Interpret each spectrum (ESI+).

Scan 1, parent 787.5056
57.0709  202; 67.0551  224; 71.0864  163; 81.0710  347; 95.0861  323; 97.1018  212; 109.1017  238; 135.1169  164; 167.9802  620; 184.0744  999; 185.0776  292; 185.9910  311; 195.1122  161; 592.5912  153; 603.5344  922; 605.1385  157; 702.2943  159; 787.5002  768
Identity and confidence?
No annotation. It comes off at 34.0 min. CE 30.

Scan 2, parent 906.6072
67.0551  293 = C5H7+; 76.0983  228; 95.0861  450 = C7H11+; 121.1018  359 = C9H13+; 187.7718  252; 210.7999  267; 251.7813  287; 259.9549  274; 341.3067  999 = C21H41O3+; 438.3765  320; 442.4716  277; 629.5511  919 = C41H73O4+; 630.5512  703; 771.2895  347
Annotation?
Ion formula C47H89NO13P+; adduct and structure open. A better scan would help confirm this. It comes off at 34.1 min. CE 30.

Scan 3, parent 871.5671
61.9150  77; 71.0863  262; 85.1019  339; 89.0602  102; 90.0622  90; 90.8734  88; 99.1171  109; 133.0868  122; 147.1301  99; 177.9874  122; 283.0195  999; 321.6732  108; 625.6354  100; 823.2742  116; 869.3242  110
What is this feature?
Unassigned. It comes off at 34.3 min. CE 30.

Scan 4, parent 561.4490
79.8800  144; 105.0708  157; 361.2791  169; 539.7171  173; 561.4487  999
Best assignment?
Ion formula C33H62NaO5+; adduct and structure open. This ion alone may not settle the call. It comes off at 34.6 min. CE 30.

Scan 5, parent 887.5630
68.8817  30; 71.0864  38; 86.0975  46; 146.9823  47 = C2H5NaO4P+; 203.0539  44 = C6H12NaO6+; 283.0197  999 = C6H13NaO9P+; 284.0233  86; 478.3307  58; 499.7019  39; 593.9340  41; 605.5526  91 = C39H73O4+; 606.5618  52
Annotation?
C45H85NaO13P+; most likely C45H85O13P as [M+Na]+. No structure assigned. Class: Glycerophospholipids. It comes off at 34.7 min. CE 30.

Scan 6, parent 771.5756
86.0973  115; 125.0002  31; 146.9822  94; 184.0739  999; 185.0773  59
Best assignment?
Likely multiply charged ion. This ion alone may not settle the call. The spectrum may be mixed. It comes off at 34.7 min. CE 30.

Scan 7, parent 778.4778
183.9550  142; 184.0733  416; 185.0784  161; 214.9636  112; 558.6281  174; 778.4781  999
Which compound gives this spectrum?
Tentative composition C39H75KNNaO8P+. This ion alone may not settle the call. It comes off at 35.2 min. CE 30.

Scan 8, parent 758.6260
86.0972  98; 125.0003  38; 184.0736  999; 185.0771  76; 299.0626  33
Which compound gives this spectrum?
Probably SM 38:2;O2, C43H85N2O6P, as [M+H]+. What was isolated is the M+1 isotope of that ion. The spectrum may be mixed. It comes off at 36.0 min. CE 30.

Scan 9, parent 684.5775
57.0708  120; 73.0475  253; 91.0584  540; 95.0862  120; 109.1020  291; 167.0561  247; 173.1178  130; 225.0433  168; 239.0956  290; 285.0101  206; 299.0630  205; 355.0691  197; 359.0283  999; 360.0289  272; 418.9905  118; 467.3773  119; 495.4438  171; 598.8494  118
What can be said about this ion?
Unassigned. The spectrum may be mixed. It comes off at 36.3 min. CE 30.

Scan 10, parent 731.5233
57.0707  128 = C4H9+; 67.0549  106 = C5H7+; 69.0705  67 = C5H9+; 71.0860  144 = C5H11+; 81.0705  95 = C6H9+; 83.0862  142 = C6H11+; 85.1018  96 = C6H13+; 95.0861  230 = C7H11+; 97.1018  115 = C7H13+; 109.1017  144 = C8H13+; 111.1172  76 = C8H15+; 121.1020  66 = C9H13+; 123.1173  54 = C9H15+; 149.1330  51 = C11H17+; 184.0732  75; 265.2526  84 = C18H33O+; 308.2951  68; 591.5350  999 = C38H71O4+ loss of C4H5KO3
Which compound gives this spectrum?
Tentative composition C42H76KO7+. It comes off at 36.4 min. CE 30.

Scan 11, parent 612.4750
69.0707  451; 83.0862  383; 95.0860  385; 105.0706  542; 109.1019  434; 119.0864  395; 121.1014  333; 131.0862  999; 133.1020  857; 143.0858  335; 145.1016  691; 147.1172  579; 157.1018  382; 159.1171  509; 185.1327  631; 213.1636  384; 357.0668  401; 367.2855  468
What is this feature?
No annotation. It comes off at 36.8 min. CE 30.

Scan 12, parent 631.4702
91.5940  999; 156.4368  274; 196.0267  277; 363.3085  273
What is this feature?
Ion formula C37H68KO5+; adduct and structure open. This ion alone may not settle the call. Much of the strong signal is not assigned to this ion. It comes off at 37.0 min. CE 30.

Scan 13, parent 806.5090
183.9547  126; 189.9003  54; 195.8432  54; 433.6921  64; 522.2359  201 = C23H43KNNaO6P+; 632.2116  84; 806.5066  999 = precursor
Best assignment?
Tentative composition C41H79KNNaO8P+. This ion alone may not settle the call. It comes off at 37.2 min. CE 30.

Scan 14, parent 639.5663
57.0344  241 = C3H5O+; 67.0552  297 = C5H7+; 69.0706  401 = C5H9+; 81.0707  612 = C6H9+; 82.0739  234; 83.0865  395 = C6H11+; 95.0863  538 = C7H11+; 97.1016  427 = C7H13+; 109.1023  283 = C8H13+; 110.1058  229; 121.1014  231 = C9H13+; 123.1172  230 = C9H15+; 135.1174  262 = C10H15+; 337.2751  322 = C21H37O3+; 338.2781  802; 339.2817  851; 340.2935  999; 341.2973  382
Identity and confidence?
Tentative composition C38H75N2O5+. This ion alone may not settle the call. It comes off at 37.6 min. CE 30.

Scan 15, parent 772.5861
57.0707  205 = C4H9+; 67.0551  170 = C5H7+; 69.0705  242 = C5H9+; 71.0864  197 = C5H11+; 81.0705  346 = C6H9+; 83.0861  261 = C6H11+; 85.1019  176 = C6H13+; 93.0704  143 = C7H9+; 95.0862  302 = C7H11+; 97.1017  160 = C7H13+; 107.0866  149 = C8H11+; 109.1019  287 = C8H13+; 121.1015  226 = C9H13+; 123.1170  205 = C9H15+; 135.1163  179 = C10H15+; 184.0740  799 = C5H15NO4P+; 631.5653  999; 632.5682  434
What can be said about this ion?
Ion formula C43H83NO8P+; adduct and structure open. It comes off at 37.8 min. CE 30.

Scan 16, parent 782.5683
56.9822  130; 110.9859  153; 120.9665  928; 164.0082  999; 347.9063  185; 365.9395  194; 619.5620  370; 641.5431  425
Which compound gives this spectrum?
Tentative composition C42H82NNaO8P+. This ion alone may not settle the call. It comes off at 37.8 min. CE 30.

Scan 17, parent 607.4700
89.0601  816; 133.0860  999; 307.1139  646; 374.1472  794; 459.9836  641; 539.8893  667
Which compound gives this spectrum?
Ion formula C35H68KO5+; adduct and structure open. This ion alone may not settle the call. It comes off at 38.2 min. CE 30.

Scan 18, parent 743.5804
65.9892  98; 71.0864  107 = C5H11+; 81.0705  105 = C6H9+; 109.1019  249 = C8H13+; 173.1182  95 = C9H17O3+; 195.1003  471 = C9H16NaO3+; 208.0132  96; 435.9492  94; 458.3602  99; 461.3247  283 = C26H46NaO5+; 462.3271  150; 515.3687  163; 549.4863  107 = C33H66NaO4+ loss of C11H14O3; 557.8629  94; 571.4772  156; 612.6615  92; 725.4387  96; 743.5792  999 = precursor
Identity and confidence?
Tentative composition C44H80NaO7+. It comes off at 38.3 min. CE 30.

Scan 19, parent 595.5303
57.0708  231 = C4H9+; 69.0705  237 = C5H9+; 71.0863  397 = C5H11+; 81.0708  283 = C6H9+; 83.0865  392 = C6H11+; 95.0863  280 = C7H11+; 97.1018  324 = C7H13+; 109.1018  260 = C8H13+; 123.1173  180 = C9H15+; 155.9720  173; 175.9892  191; 236.2384  663; 237.2413  224; 251.0105  177; 313.2738  999 = C19H37O3+; 314.2784  320; 339.2878  498; 456.4505  189
What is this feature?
Tentative composition C37H71O5+. It comes off at 38.7 min. CE 30.

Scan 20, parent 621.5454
67.0551  169 = C5H7+; 69.0706  239 = C5H9+; 72.9471  138; 79.9706  149; 81.0710  250 = C6H9+; 83.0864  304 = C6H11+; 95.0863  304 = C7H11+; 97.1018  258 = C7H13+; 109.1021  150 = C8H13+; 112.8965  169; 121.1023  209 = C9H13+; 135.1178  176 = C10H15+; 147.1796  150; 339.2906  999 = C21H39O3+; 340.2942  326
Annotation?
Tentative composition C39H73O5+. It comes off at 38.9 min. CE 30.

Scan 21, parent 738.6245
69.0706  161 = C5H9+; 81.0707  999 = C6H9+; 95.0862  292 = C7H11+; 109.1021  219 = C8H13+; 125.0050  178; 127.0761  208 = C7H11O2+; 439.3431  697 = C26H47O5+; 465.3567  300; 577.5169  325
Identity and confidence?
Tentative composition C44H84NO7+. It comes off at 39.2 min. CE 30.

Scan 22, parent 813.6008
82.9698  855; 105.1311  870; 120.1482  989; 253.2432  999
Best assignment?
Tentative composition C48H86KO7+. This ion alone may not settle the call. Much of the strong signal is not assigned to this ion. It comes off at 40.5 min. CE 30.

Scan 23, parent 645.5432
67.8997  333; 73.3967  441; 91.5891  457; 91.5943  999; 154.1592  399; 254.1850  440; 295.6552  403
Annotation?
Tentative composition C39H74NaO5+. A better scan would help confirm this. Much of the strong signal is not assigned to this ion. It comes off at 40.6 min. CE 30.

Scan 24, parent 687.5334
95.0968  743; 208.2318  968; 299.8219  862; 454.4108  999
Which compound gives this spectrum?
Ion formula C41H76KO5+; adduct and structure open. This ion alone may not settle the call. Much of the strong signal is not assigned to this ion. It comes off at 40.8 min. CE 30.

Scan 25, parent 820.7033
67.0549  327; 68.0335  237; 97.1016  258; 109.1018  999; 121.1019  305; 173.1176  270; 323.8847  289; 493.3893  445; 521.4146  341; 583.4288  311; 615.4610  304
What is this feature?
No annotation. It comes off at 41.7 min. CE 30.

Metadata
Organism listed for the study: Reticulitermes speratus
Mass spectrometer: Q Exactive
Run details: organism: Reticulitermes speratus; isolate: WMC_MT552; tissue: Worker midgut content
Accession: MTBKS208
